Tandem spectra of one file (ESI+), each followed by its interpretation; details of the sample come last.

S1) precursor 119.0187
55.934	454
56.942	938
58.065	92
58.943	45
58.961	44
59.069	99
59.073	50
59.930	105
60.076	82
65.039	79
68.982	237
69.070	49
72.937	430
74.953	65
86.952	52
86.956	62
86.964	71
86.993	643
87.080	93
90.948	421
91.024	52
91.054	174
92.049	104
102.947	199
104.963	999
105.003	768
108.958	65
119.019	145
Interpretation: Likely inorganic or metal-containing ion. The spectrum may be mixed. tR 5.1 min. Energy setting: 60.

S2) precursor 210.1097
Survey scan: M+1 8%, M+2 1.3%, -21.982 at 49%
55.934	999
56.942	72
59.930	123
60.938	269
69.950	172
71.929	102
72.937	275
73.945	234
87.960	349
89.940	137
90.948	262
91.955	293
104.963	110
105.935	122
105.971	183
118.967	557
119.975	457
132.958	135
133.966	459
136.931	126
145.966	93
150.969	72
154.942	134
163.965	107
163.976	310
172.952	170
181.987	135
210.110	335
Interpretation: Ion formula probably C9H17NNaO3+. This ion alone may not settle the call. Some main peaks are unassigned, so the spectrum may be mixed. tR 5.1 min. Energy setting: 60.

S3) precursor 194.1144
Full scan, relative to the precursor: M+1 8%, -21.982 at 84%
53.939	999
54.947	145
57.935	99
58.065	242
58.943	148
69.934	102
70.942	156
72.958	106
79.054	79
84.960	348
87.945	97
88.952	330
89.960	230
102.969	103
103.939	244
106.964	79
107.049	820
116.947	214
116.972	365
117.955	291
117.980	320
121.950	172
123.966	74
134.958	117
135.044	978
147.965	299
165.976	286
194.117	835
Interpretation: No confident match or formula. tR 5.1 min. Energy setting: 60.

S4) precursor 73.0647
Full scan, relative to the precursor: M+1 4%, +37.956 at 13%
53.039	55
55.054	999	C4H7+ loss of H2O
58.041	94
73.065	626	C4H9O+ (precursor)
Interpretation: C4H9O+; most likely C4H8O as [M+H]+. No structure assigned. Likely class: Organooxygen compounds. tR 5.2 min. Energy setting: 60.
Ranked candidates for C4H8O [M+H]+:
  Butanone, CCC(C)=O, p=0.30
  2-methylpropanal, CC(C)C=O, p=0.11
  something else, p=0.59

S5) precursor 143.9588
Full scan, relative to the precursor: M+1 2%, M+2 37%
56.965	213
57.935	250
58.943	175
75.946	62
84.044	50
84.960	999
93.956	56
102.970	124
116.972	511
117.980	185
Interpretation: Likely inorganic or metal-containing ion. tR 5.2 min. Energy setting: 60.

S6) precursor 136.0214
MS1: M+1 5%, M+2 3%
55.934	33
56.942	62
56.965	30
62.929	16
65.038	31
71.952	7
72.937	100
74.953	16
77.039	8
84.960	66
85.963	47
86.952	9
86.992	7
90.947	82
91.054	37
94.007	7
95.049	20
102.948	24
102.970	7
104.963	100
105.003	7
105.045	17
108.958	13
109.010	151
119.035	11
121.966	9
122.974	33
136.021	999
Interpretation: Ion formula C7H6NS+; adduct and structure open. tR 5.2 min. Energy setting: 60.

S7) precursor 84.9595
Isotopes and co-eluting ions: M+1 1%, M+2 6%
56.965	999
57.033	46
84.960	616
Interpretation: Likely inorganic or metal-containing ion. tR 5.2 min. Energy setting: 60.

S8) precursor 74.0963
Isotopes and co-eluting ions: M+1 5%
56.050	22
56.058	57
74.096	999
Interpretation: Ion formula probably C4H12N+. This scan alone may not settle the call. tR 5.3 min. Energy setting: 60.

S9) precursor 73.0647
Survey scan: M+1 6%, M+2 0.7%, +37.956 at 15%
53.039	51
55.054	999	C4H7+ loss of H2O
58.041	107
73.065	672	C4H9O+ (precursor)
Interpretation: C4H9O+; most likely C4H8O as [M+H]+. No structure assigned. Likely class: Organooxygen compounds. tR 5.3 min. Energy setting: 60.
Ranked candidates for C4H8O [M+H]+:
  Butanone, CCC(C)=O, p=0.30
  2-methylpropanal, CC(C)C=O, p=0.11
  something else, p=0.59

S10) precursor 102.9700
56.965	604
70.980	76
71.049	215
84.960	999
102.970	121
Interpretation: Likely inorganic or metal-containing ion. The spectrum may be mixed. tR 5.3 min. Energy setting: 60.

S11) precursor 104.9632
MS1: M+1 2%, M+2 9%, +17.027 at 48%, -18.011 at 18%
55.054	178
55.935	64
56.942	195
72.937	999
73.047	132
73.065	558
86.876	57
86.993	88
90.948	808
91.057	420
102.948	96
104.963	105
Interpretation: Reads as iron adduct ion (FeCH5O2+). tR 5.3 min. Energy setting: 60.

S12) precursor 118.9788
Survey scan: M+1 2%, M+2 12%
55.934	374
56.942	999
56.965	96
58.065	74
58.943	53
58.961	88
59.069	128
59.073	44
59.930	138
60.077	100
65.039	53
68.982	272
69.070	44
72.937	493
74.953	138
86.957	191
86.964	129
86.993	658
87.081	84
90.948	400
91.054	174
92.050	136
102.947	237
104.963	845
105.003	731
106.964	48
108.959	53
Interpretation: Likely inorganic or metal-containing ion. tR 5.4 min. Energy setting: 60.

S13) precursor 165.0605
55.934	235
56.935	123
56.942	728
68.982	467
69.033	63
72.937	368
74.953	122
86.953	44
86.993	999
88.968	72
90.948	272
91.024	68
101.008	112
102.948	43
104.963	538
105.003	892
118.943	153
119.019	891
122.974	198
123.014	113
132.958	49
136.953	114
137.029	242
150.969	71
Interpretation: Reads as magnesium adduct ion (MgC4H13O5+). The spectrum may be mixed. tR 5.4 min. Energy setting: 60.

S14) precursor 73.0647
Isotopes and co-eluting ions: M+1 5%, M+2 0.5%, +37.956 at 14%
53.039	54
55.054	999	C4H7+ loss of H2O
58.041	114
73.065	646	C4H9O+ (precursor)
Interpretation: C4H9O+; most likely C4H8O as [M+H]+. No structure assigned. Likely class: Organooxygen compounds. tR 5.5 min. Energy setting: 60.
Ranked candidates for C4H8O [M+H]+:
  Butanone, CCC(C)=O, p=0.30
  2-methylpropanal, CC(C)C=O, p=0.11
  something else, p=0.59

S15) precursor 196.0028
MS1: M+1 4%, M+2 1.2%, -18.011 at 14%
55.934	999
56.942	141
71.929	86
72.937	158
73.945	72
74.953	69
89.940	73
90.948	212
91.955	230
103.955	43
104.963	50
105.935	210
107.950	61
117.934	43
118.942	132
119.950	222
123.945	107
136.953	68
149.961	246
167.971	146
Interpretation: Likely inorganic or metal-containing ion. tR 5.5 min. Energy setting: 60.

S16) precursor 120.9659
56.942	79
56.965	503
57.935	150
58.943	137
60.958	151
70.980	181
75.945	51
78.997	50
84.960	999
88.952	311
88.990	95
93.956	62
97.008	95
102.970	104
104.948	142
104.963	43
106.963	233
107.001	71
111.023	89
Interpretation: Likely inorganic or metal-containing ion. The spectrum may be mixed. tR 5.5 min. Energy setting: 60.

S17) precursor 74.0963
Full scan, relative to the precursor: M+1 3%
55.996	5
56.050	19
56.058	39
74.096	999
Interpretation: Ion formula probably C4H12N+. May be an in-source fragment. tR 5.5 min. Energy setting: 60.

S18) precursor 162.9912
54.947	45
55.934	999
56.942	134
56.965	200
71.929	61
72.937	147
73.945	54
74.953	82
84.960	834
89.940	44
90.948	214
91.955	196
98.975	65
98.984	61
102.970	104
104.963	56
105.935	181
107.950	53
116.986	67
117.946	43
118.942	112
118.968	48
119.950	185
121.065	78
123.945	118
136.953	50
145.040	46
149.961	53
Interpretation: Likely inorganic or metal-containing ion. The spectrum may be mixed. tR 5.5 min. Energy setting: 60.

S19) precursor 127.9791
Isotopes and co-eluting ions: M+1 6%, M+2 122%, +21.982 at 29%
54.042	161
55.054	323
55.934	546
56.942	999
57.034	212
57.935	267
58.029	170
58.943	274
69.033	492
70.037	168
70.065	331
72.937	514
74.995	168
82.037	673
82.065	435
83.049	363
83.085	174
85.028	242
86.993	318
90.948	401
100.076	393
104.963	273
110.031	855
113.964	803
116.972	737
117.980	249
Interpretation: No annotation. tR 5.6 min. Energy setting: 60.

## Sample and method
Acquired on: Thermo Q Exactive Orbitrap
Study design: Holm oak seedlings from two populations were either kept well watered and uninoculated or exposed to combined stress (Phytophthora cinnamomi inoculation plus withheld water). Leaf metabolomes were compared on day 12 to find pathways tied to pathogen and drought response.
Run type: standard
Material: cytokinins mix
Method: positive mode
This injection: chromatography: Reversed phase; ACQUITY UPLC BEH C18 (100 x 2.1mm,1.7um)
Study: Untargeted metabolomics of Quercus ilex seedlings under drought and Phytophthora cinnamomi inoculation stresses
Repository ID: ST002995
